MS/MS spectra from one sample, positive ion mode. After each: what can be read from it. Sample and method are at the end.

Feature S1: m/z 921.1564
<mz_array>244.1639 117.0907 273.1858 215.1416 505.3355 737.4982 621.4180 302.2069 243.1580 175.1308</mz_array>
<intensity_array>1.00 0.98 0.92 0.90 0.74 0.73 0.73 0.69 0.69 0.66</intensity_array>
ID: By mass alone: 117.0907 C6H13O2+. Elutes at 9.1 min.

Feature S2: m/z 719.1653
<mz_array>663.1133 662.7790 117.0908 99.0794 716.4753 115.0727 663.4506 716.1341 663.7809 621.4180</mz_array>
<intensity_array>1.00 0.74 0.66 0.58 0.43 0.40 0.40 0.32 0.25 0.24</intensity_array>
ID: By mass alone: 117.0908 C6H13O2+. Elutes at 9.3 min.

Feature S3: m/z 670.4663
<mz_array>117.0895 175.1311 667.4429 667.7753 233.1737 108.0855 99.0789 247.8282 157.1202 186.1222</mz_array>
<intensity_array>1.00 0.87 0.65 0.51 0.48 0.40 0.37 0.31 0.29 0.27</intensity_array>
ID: No annotation. Elutes at 9.2 min.

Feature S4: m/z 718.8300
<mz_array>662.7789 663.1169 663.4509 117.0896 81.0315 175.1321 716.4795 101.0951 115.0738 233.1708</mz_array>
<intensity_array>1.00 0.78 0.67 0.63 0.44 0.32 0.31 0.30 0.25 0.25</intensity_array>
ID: No annotation. Elutes at 9.3 min.

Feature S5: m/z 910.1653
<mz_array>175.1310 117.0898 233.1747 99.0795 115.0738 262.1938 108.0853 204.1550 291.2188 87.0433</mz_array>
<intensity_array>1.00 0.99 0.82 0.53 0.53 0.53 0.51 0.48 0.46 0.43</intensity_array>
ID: By mass alone: 87.0433 C4H7O2+. Elutes at 9.2 min.

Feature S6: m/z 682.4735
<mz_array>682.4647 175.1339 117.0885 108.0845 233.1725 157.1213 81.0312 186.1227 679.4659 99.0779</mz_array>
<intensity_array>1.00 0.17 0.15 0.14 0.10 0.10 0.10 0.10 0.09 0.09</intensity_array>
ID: Unassigned. Elutes at 9.4 min.

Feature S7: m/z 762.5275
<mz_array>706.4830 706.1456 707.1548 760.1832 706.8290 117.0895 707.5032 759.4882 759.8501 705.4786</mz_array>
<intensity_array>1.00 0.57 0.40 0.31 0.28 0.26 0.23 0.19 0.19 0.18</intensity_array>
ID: Ion formula probably C40H77NO10P+. This scan alone may not settle the call. Elutes at 10.0 min.

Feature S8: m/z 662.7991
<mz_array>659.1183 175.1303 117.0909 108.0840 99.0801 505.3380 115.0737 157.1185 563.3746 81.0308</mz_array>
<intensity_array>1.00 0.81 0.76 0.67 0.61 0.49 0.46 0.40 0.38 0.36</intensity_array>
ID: By mass alone: 117.0909 C6H13O2+, 99.0801 C6H11O+. Elutes at 9.2 min.

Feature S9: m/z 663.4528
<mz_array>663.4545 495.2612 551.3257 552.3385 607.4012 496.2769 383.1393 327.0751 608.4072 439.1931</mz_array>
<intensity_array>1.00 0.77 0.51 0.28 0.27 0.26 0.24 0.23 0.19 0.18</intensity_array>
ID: The ion is C42H64O4P+. Elutes at 10.0 min.

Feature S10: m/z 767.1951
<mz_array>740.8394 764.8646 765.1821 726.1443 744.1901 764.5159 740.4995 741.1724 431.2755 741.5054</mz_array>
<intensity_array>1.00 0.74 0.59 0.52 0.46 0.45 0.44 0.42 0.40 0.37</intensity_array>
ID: Not annotated. Elutes at 10.3 min.

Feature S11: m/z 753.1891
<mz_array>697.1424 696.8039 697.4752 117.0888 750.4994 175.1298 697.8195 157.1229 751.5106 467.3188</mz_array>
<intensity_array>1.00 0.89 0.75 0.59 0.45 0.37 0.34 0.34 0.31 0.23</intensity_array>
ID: Not annotated. Elutes at 9.4 min.

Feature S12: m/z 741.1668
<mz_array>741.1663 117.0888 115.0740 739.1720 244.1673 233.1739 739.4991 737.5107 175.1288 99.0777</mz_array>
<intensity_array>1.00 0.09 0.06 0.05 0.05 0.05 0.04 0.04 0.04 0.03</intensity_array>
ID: No confident match or formula. Elutes at 9.3 min.

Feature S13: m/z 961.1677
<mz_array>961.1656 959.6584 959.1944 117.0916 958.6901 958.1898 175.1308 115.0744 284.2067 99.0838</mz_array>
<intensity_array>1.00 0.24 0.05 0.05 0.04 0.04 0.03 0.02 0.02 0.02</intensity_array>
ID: By mass alone: 117.0916 C6H13O2+. Elutes at 9.3 min.

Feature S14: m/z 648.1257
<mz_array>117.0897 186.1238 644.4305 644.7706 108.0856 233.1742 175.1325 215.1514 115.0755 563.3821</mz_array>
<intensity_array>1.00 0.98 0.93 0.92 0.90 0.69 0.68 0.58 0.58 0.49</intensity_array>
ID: By mass alone: 115.0755 C6H11O2+. Elutes at 9.2 min.

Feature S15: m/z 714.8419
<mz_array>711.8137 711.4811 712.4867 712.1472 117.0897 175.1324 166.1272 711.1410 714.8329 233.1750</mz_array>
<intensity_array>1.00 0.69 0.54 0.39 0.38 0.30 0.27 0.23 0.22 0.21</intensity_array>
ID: Unknown. Elutes at 9.6 min.

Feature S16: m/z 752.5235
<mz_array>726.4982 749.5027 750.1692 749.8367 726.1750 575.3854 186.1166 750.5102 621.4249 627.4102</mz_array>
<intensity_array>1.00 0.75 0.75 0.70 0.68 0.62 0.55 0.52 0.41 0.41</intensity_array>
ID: Ion formula probably C42H75NO8P+. This scan alone may not settle the call. Elutes at 10.3 min.

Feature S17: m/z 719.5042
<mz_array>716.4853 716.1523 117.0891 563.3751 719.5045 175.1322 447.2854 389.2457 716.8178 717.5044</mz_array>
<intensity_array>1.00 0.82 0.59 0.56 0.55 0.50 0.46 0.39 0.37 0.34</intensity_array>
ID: No confident match or formula. Elutes at 9.9 min.

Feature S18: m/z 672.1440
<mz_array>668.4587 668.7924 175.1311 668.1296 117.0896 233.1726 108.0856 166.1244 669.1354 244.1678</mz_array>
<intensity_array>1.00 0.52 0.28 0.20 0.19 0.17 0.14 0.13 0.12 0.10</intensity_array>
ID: Unknown. Elutes at 9.7 min.

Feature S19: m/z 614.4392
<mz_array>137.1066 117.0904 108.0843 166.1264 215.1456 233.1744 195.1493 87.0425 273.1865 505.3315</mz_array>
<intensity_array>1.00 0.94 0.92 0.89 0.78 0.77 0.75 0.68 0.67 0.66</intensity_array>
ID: By mass alone: 137.1066 C8H13N2+. Elutes at 9.1 min.

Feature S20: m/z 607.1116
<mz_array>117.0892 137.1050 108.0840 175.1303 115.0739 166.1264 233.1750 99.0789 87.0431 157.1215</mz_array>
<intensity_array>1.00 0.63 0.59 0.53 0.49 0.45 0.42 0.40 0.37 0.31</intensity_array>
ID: By mass alone: 87.0431 C4H7O2+. Elutes at 9.2 min.

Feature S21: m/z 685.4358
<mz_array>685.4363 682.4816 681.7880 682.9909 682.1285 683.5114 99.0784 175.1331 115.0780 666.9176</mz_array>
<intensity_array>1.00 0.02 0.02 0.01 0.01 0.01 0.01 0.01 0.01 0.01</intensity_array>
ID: The ion is C42H63NaO4P+. This ion alone may not settle the call. Elutes at 10.1 min.

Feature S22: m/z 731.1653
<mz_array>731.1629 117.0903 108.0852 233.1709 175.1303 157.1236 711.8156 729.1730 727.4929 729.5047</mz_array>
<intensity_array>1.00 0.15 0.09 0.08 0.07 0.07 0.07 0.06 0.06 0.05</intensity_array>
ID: No annotation. Elutes at 9.5 min.

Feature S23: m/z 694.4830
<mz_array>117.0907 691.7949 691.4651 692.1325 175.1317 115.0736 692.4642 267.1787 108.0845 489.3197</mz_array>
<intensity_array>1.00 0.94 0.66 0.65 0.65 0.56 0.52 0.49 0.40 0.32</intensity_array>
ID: By mass alone: 117.0907 C6H13O2+. Elutes at 9.6 min.

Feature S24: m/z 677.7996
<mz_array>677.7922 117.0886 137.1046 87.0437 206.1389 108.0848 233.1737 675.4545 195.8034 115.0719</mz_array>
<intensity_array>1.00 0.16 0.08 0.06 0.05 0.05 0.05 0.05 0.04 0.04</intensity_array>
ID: By mass alone: 87.0437 C4H7O2+. Elutes at 9.1 min.

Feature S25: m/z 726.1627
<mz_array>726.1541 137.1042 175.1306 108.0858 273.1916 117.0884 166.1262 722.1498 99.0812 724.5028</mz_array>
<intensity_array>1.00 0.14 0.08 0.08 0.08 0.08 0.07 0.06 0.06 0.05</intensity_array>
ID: No annotation. Elutes at 9.2 min.

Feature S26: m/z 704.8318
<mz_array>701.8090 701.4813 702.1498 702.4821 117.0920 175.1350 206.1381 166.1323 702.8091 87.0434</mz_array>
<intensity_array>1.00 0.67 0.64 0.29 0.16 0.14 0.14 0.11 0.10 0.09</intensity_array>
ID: By mass alone: 87.0434 C4H7O2+. Elutes at 9.9 min.

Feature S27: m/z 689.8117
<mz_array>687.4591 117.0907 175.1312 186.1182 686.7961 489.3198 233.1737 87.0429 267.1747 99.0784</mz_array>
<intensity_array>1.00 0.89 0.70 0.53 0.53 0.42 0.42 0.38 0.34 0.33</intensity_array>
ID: By mass alone: 117.0907 C6H13O2+. Elutes at 9.4 min.

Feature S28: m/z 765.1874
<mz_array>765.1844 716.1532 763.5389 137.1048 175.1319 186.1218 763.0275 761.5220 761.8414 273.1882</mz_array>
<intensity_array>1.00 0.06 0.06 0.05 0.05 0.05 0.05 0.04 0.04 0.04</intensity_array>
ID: Ion formula probably C32H38NaO20+. This scan alone may not settle the call. Elutes at 9.6 min.

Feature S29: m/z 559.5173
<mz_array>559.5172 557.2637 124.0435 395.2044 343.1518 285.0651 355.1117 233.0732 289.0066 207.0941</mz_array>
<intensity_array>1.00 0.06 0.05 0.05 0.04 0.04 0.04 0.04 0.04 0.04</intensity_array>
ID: Ion formula probably C34H68N2NaO2+. This ion alone may not settle the call. Elutes at 10.3 min.

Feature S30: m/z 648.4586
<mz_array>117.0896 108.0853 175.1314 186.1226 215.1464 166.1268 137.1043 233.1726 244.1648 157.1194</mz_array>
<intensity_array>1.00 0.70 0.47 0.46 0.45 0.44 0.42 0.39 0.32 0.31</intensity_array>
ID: Unknown. Elutes at 9.3 min.

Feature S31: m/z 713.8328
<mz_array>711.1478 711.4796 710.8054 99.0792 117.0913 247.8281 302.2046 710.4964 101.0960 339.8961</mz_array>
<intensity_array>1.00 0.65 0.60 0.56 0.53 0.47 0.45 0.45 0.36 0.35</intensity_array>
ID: By mass alone: 117.0913 C6H13O2+, 101.0960 C6H13O+. Elutes at 9.8 min.

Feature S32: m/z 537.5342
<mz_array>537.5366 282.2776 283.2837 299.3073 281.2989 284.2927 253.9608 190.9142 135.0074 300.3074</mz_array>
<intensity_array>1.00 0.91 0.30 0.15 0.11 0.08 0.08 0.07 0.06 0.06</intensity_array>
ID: Ion formula probably C34H69N2O2+. Elutes at 10.3 min.
Fragment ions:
- 282.2776 C18H36NO+
- 537.5366 precursor
Chance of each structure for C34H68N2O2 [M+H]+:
- N-[2-(hexadecanoylamino)ethyl]hexadecanamide, CCCCCCCCCCCCCCCC(=O)NCCNC(=O)CCCCCCCCCCCCCCC, p=0.31
- 2-hexyl-N-[2-(2-hexyldecanoylamino)ethyl]decanamide, CCCCCCCCC(CCCCCC)C(=O)NCCNC(=O)C(CCCCCC)CCCCCCCC, p=0.03
- something else, p=0.66

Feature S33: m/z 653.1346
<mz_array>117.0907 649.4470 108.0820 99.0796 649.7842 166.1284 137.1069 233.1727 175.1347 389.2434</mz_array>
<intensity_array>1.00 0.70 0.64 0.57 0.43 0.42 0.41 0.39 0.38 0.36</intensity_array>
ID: By mass alone: 137.1069 C8H13N2+, 117.0907 C6H13O2+. Elutes at 9.5 min.

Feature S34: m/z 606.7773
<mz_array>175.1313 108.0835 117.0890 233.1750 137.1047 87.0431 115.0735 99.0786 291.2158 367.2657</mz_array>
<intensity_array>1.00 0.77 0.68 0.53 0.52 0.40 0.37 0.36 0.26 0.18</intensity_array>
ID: No confident match or formula. Elutes at 9.2 min.

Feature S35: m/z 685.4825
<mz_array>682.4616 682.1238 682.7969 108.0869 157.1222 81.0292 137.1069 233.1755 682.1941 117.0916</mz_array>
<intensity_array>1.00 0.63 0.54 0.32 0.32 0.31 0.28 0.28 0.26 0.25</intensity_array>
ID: By mass alone: 157.1222 C9H17O2+, 137.1069 C8H13N2+. Elutes at 9.7 min.

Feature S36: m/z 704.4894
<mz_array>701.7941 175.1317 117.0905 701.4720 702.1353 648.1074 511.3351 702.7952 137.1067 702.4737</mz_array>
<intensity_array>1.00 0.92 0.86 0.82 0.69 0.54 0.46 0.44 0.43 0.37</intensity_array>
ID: By mass alone: 137.1067 C8H13N2+. Elutes at 9.3 min.
